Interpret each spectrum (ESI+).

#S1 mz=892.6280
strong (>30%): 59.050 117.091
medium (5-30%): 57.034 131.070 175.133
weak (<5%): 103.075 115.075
By mass alone: 131.070 C6H11O3+, 59.050 C3H7O+, 57.034 C3H5O+. Retention time: 5.1 min.

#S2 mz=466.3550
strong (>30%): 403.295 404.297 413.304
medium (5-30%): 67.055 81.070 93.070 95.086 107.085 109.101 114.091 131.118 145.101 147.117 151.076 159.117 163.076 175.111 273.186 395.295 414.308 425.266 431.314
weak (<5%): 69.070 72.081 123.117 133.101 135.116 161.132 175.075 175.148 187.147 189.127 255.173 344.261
Ion formula probably C27H48NO5+. A better scan would help confirm this. Some main peaks are unassigned, so the spectrum may be mixed. Retention time: 4.7 min.

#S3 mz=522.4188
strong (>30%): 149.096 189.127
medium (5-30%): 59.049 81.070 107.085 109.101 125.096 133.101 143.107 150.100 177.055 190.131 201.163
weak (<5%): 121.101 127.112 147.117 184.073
By mass alone: 149.096 C10H13O+, 143.107 C8H15O2+, 133.101 C10H13+, 125.096 C8H13O+, 109.101 C8H13+, 107.085 C8H11+, 81.070 C6H9+, 59.049 C3H7O+. Retention time: 4.8 min.

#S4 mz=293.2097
strong (>30%): 293.210 [C18H29O3+ precursor]
medium (5-30%): 67.055 [C5H7+] 69.070 [C5H9+] 81.070 [C6H9+] 93.070 [C7H9+] 95.086 [C7H11+] 106.065 107.085 [C8H11+] 109.101 [C8H13+] 151.112 [C10H15O+] 260.164 275.200 [C18H27O2+ (H2O lost)]
weak (<5%): 55.055 [C4H7+] 71.086 [C5H11+] 79.054 [C6H7+] 83.086 [C6H11+] 95.049 [C6H7O+] 105.070 [C8H9+] 119.085 [C9H11+] 121.101 [C9H13+] 123.080 [C8H11O+] 123.117 [C9H15+] 131.086 [C10H11+] 133.101 [C10H13+] 135.116 [C10H15+] 137.132 [C10H17+] 145.101 [C11H13+] 147.117 [C11H15+] 149.133 [C11H17+] 159.117 [C12H15+] 161.132 [C12H17+] 163.112 [C11H15O+] 173.133 [C13H17+] 177.128 [C12H17O+] 257.190 [C18H25O+ (2 H2O lost)] 276.203
Ion formula probably C18H29O3+. Retention time: 5.0 min.

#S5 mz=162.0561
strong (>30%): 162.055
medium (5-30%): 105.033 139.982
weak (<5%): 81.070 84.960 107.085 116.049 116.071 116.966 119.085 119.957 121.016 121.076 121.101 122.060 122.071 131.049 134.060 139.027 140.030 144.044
By mass alone: 116.049 C8H6N+. Retention time: 4.9 min.

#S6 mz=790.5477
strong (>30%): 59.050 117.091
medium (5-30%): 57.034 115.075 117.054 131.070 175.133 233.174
By mass alone: 117.054 C5H9O3+, 59.050 C3H7O+, 57.034 C3H5O+. Retention time: 5.0 min.

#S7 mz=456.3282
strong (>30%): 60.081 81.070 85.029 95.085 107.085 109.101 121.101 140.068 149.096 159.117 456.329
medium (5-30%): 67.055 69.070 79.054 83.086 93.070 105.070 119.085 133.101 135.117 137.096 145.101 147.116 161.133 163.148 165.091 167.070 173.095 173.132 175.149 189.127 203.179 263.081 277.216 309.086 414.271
By mass alone: 173.132 C13H17+, 163.148 C12H19+, 161.133 C12H17+, 159.117 C12H15+, 149.096 C10H13O+, 147.116 C11H15+, 145.101 C11H13+, 135.117 C10H15+, 133.101 C10H13+, 121.101 C9H13+, 119.085 C9H11+, 109.101 C8H13+, 107.085 C8H11+, 105.070 C8H9+, 95.085 C7H11+, 93.070 C7H9+, 85.029 C4H5O2+, 83.086 C6H11+, 81.070 C6H9+, 79.054 C6H7+, 69.070 C5H9+, 67.055 C5H7+, 60.081 C3H10N+. Often a marker: 85.029 (the acylcarnitine marker); isomers are possible. Retention time: 4.5 min.

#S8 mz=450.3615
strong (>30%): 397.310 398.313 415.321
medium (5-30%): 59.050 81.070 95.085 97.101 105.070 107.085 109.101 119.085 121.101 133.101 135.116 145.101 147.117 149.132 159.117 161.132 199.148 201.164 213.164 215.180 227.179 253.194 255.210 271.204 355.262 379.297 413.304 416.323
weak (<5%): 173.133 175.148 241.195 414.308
By mass alone: 161.132 C12H17+, 159.117 C12H15+, 149.132 C11H17+, 147.117 C11H15+, 145.101 C11H13+, 135.116 C10H15+, 133.101 C10H13+, 121.101 C9H13+, 119.085 C9H11+, 109.101 C8H13+, 107.085 C8H11+, 105.070 C8H9+, 97.101 C7H13+, 95.085 C7H11+, 81.070 C6H9+, 59.050 C3H7O+. Retention time: 4.4 min.

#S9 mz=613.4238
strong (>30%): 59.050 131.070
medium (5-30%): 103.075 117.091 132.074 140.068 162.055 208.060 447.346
By mass alone: 131.070 C6H11O3+, 103.075 C5H11O2+, 59.050 C3H7O+. Retention time: 4.6 min.

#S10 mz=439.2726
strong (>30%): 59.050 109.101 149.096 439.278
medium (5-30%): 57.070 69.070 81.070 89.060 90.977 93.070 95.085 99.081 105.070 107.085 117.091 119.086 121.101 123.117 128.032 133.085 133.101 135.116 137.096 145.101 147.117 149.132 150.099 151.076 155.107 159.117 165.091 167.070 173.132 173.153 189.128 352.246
Candidate ion formulas, none certain: C21H43O7S+ (96% of fragment height). If right, neutral C21H42O7S, [M+H]+. If C21H43O7S+: assigned ions: 189.128 C13H17O+, 173.153 C10H21O2+, 173.132 C13H17+, 167.070 C9H11O3+, 165.091 C10H13O2+, 159.117 C12H15+, 155.107 C9H15O2+, 151.076 C9H11O2+, 149.132 C11H17+, 149.096 C10H13O+, 147.117 C11H15+, 145.101 C11H13+, 137.096 C9H13O+, 135.116 C10H15+, 133.101 C10H13+, 133.085 C6H13O3+, 123.117 C9H15+, 121.101 C9H13+, 119.086 C9H11+, 117.091 C6H13O2+, 109.101 C8H13+, 107.085 C8H11+, 105.070 C8H9+, 99.081 C6H11O+, 95.085 C7H11+, 93.070 C7H9+, 89.060 C4H9O2+, 81.070 C6H9+, 69.070 C5H9+, 59.050 C3H7O+, 57.070 C4H9+. Retention time: 5.1 min.

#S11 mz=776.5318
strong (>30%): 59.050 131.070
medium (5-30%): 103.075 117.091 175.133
By mass alone: 131.070 C6H11O3+, 59.050 C3H7O+. Retention time: 4.8 min.

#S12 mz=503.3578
strong (>30%): 81.070 [C6H9+] 93.070 [C7H9+] 95.086 [C7H11+] 107.086 [C8H11+] 109.101 [C8H13+] 135.117 [C10H15+] 149.096 [C10H13O+] 170.091 [C7H12N3O2+] 177.055 [C10H9O3+] 189.128 [C13H17O+] 241.129 [C10H17N4O3+]
medium (5-30%): 55.055 [C4H7+] 67.054 [C5H7+] 69.070 [C5H9+] 71.086 [C5H11+] 79.055 [C6H7+] 101.039 [C8H5+] 105.069 [C8H9+] 119.085 [C9H11+] 121.101 [C9H13+] 139.843 145.101 [C11H13+] 145.859 147.853 149.133 [C11H17+] 192.047 273.695 290.709 339.265 [C19H35N2O3+] 400.984
C28H47N4O4+; most likely C28H46N4O4 as [M+H]+. No structure assigned. A better scan would help confirm this. Retention time: 4.9 min.
Candidates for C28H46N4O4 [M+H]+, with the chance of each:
CCCCCC=CCC=CCCCCCCCC(=O)NCCC(=O)NC(Cc1cncn1C)C(=O)O (in silico) 16%
other 84%

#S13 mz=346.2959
strong (>30%): 67.055 [C5H7+] 69.070 [C5H9+] 80.948 81.070 [C6H9+] 95.086 [C7H11+] 107.086 [C8H11+] 109.101 [C8H13+] 121.101 [C9H13+] 123.117 [C9H15+] 132.066 147.116 [C11H15+] 149.132 [C11H17+] 165.091 [C10H13O2+] 203.107
medium (5-30%): 55.055 [C4H7+] 57.070 [C4H9+] 90.106 97.101 [C7H13+] 120.090 133.101 [C10H13+] 161.133 [C12H17+] 296.274
Ion formula C19H40NO4+; adduct and structure open. A better scan would help confirm this. Retention time: 4.8 min.

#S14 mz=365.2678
strong (>30%): 365.267 [C22H37O4+ precursor]
medium (5-30%): 90.977
weak (<5%): 51.988 57.070 [C4H9+] 81.070 [C6H9+] 95.085 [C7H11+] 107.086 [C8H11+] 123.045 [C7H7O2+] 161.132 [C12H17+] 167.126 217.867
Ion formula probably C22H37O4+. Retention time: 4.6 min.
Candidates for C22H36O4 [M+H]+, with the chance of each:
CCC(C)C(=O)OC1CC2CC1C(C1(O)CCCC1)C2C1(O)CCCC1 11%
2-hydroxy-5-methoxy-3-pentadecyl[1,4]benzoquinone, CCCCCCCCCCCCCCCC1=C(O)C(=O)C=C(OC)C1=O 5%
other 84%

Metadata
Species: Mus musculus
MS platform: Q Exactive
Sample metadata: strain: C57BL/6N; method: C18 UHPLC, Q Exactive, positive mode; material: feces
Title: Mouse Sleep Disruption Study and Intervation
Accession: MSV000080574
